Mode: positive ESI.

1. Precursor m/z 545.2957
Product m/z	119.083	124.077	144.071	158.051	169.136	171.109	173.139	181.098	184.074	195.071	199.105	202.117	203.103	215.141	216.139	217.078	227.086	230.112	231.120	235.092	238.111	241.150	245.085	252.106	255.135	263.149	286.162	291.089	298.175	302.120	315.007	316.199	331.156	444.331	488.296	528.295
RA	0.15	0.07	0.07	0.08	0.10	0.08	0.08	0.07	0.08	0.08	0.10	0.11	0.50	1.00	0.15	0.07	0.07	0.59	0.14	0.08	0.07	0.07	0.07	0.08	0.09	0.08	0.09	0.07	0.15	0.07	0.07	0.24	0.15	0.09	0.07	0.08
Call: Likely formula C23H40N6O9 ([M+H]+, ion C23H41N6O9+). Likely class: Carboxylic acids and derivatives. This scan alone may not settle the call. Estimated probability 0.92. RT 1.7 min.
Structure candidates for C23H40N6O9 [M+H]+, most likely first: CC(C)C(NC(=O)C1CCCN1C(=O)C(NC(=O)C(CCC(N)=O)NC(=O)C(N)C(C)O)C(C)O)C(=O)O (in silico) 0.19; something else 0.81
Peak formulas, by exact mass: 331.156 = C8H23N6O8+; 252.106 = C9H18NO7+; 241.150 = C7H21N4O5+; 238.111 = C13H12N5+; 216.139 = C14H18NO+; 195.071 = C4H11N4O5+; 181.098 = C9H13N2O2+; 173.139 = C7H17N4O+; 124.077 = C7H10NO+; 119.083 = C4H11N2O2+

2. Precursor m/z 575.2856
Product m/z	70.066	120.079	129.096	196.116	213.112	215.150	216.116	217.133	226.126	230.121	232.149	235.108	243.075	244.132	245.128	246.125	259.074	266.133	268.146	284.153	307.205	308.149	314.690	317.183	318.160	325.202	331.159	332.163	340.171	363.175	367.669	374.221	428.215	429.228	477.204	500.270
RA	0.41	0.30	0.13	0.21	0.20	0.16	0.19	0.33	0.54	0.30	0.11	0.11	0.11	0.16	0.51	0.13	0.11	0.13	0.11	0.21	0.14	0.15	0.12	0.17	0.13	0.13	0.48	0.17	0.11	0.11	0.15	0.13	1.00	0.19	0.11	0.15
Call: Tentatively NC(=O)CCC(NC(=O)C1CCCN1C(=O)C1CCCN1C(=O)C(N)Cc1ccccc1)C(=O)NC(CO)C(=O)O or a related isomer (C27H38N6O8, [M+H]+). Likely class: Polypeptides. This scan alone may not settle the call. Estimated probability 0.70. RT 1.9 min.
Structure candidates for C27H38N6O8 [M+H]+, most likely first: NC(=O)CCC(NC(=O)C1CCCN1C(=O)C1CCCN1C(=O)C(N)Cc1ccccc1)C(=O)NC(CO)C(=O)O 0.70; something else 0.30
Peak formulas, by exact mass: 477.204 = C21H29N6O7+ loss of C6H10O; 268.146 = C16H18N3O+; 266.133 = C9H20N3O6+; 245.128 = C14H17N2O2+; 244.132 = C15H18NO2+; 243.075 = C13H11N2O3+; 235.108 = C12H15N2O3+; 226.126 = C8H20NO6+; 217.133 = C13H17N2O+; 215.150 = C9H19N4O2+; 120.079 = C8H10N+; 70.066 = C4H8N+

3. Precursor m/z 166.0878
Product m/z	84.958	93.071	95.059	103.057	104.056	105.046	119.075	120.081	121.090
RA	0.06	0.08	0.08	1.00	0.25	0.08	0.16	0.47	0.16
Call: Ion formula C9H12NO2+; adduct and structure open. This scan alone may not settle the call. Much of the strong signal is not assigned to this ion. RT 0.6 min.

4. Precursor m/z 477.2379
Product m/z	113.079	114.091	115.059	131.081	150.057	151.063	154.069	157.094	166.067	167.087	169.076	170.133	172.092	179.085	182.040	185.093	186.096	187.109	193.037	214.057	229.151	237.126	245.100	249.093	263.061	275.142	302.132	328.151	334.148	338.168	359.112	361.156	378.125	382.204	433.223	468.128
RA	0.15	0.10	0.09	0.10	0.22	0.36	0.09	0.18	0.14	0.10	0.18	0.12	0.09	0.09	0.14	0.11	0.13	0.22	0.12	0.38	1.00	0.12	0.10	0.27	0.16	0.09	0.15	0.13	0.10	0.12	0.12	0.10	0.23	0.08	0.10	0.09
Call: Likely formula C20H36N4O7S ([M+H]+, ion C20H37N4O7S+). This scan alone may not settle the call. Estimated probability 0.83. RT 1.9 min.
Structure candidates for C20H36N4O7S [M+H]+, most likely first: CCC(C)C(NC(=O)C1CCCN1C(=O)C(CCS(C)=O)NC(=O)C(N)C(C)O)C(=O)O (in silico) 0.07; CC(C)CC(NC(=O)C1CCCN1C(=O)C(CCS(C)=O)NC(=O)C(N)C(C)O)C(=O)O (in silico) 0.03; something else 0.90
Peak formulas, by exact mass: 359.112 = C16H23O7S+ loss of C4H14N4; 338.168 = C16H24N3O5+ loss of C4H13NO2S; 334.148 = C18H24NO3S+ loss of C2H13N3O4; 302.132 = C12H20N3O6+ loss of C8H17NOS; 275.142 = C12H23N2O3S+; 187.109 = C8H15N2O3+; 186.096 = C9H16NOS+; 185.093 = C8H13N2O3+; 150.057 = C5H12NO2S+; 131.081 = C5H11N2O2+; 114.091 = C6H12NO+

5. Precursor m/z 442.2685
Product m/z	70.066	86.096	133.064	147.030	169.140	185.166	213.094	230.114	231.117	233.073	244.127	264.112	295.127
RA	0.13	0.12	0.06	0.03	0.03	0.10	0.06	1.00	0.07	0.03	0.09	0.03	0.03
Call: Best ion formula, uncertain: C20H36N5O6+. This scan alone may not settle the call. Estimated probability 0.59. RT 1.4 min.
Peak formulas, by exact mass: 230.114 = C9H16N3O4+; 185.166 = C10H21N2O+; 133.064 = C9H9O+; 86.096 = C5H12N+; 70.066 = C4H8N+

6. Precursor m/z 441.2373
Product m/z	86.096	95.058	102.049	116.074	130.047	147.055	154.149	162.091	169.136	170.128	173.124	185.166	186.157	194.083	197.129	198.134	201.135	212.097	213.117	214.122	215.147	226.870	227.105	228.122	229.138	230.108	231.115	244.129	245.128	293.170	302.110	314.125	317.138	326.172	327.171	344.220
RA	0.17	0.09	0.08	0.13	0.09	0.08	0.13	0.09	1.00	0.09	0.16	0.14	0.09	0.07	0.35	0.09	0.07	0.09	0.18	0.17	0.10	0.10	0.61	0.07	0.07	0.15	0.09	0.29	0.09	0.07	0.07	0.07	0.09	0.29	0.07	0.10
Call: Likely formula C20H32N4O7 ([M+H]+, ion C20H33N4O7+). This scan alone may not settle the call. Estimated probability 0.75. RT 1.7 min.
Peak formulas, by exact mass: 344.220 = C16H30N3O5+ loss of C4H3NO2; 327.171 = C19H23N2O3+ loss of CH10N2O4; 326.172 = C15H24N3O5+ loss of C5H9NO2; 314.125 = C14H20NO7+ loss of C6H13N3; 293.170 = C12H25N2O6+ loss of C8H8N2O; 245.128 = C14H17N2O2+ loss of C6H16N2O5; 244.129 = C10H18N3O4+ loss of C10H15NO3; 228.122 = C11H18NO4+; 214.122 = C14H16NO+; 213.117 = C5H17N4O5+; 201.135 = C8H17N4O2+; 197.129 = C10H17N2O2+; 185.166 = C10H21N2O+; 170.128 = C8H16N3O+; 162.091 = C10H12NO+; 147.055 = C8H7N2O+; 95.058 = C5H7N2+; 86.096 = C5H12N+

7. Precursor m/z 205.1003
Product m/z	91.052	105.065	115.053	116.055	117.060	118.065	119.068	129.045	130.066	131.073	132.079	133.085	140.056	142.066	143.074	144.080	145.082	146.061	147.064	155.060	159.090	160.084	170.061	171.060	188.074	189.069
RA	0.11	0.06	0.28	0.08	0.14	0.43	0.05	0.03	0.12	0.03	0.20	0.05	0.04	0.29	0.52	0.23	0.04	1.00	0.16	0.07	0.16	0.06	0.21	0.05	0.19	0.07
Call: Likely Tryptophan, NC(Cc1c[nH]c2ccccc12)C(=O)O (C11H12N2O2, [M+H]+). Likely class: Indoles and derivatives. Estimated probability 0.71. RT 1.3 min.
Structure candidates for C11H12N2O2 [M+H]+, most likely first: Tryptophan, NC(Cc1c[nH]c2ccccc12)C(=O)O 0.71; something else 0.29
Peak formulas, by exact mass: 170.061 = C11H8NO+ loss of H2O + NH3; 159.090 = C10H11N2+ tryptophan immonium; 155.060 = C10H7N2+ loss of CH6O2; 146.061 = C9H8NO+ loss of C2H5NO; 142.066 = C10H8N+ loss of CH5NO2; 130.066 = C9H8N+ indolylmethyl (quinolinium); 118.065 = C8H8N+ (*c1c[nH]c2ccccc12); 115.053 = C9H7+ loss of C2H6N2O2; 105.065 = C3H9N2O2+ loss of C8H4; 91.052 = C7H7+ loss of C4H6N2O2

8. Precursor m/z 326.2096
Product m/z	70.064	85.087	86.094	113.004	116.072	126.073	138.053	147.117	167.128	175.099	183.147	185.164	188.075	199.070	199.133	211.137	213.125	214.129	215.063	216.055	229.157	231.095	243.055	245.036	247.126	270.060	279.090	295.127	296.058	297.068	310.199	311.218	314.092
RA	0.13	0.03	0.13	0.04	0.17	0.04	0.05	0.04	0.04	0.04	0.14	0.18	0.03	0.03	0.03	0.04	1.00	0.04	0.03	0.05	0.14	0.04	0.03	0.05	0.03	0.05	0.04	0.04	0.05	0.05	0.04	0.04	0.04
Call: Best ion formula, uncertain: C16H28N3O4+. Estimated probability 0.58. RT 1.9 min.
Structure candidates for C16H27N3O4 [M+H]+, most likely first: Ile-Pro-Pro, CCC(C)C(N)C(=O)N1CCCC1C(=O)N1CCCC1C(=O)O 0.33; Leu-Pro-Pro, CC(C)CC(N)C(=O)N1CCCC1C(=O)N1CCCC1C(=O)O 0.19; something else 0.48
Peak formulas, by exact mass: 185.164 = C10H21N2O+ loss of C6H7NO3; 147.117 = C11H15+ loss of C5H13N3O4; 116.072 = C5H10NO2+; 70.064 = C4H8N+

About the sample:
Source: Pseudomonas aeruginosa
Mass spectrometer: microTOF LC
Strain: PA14
Extract: ethyl acetate/methanol
Genotype: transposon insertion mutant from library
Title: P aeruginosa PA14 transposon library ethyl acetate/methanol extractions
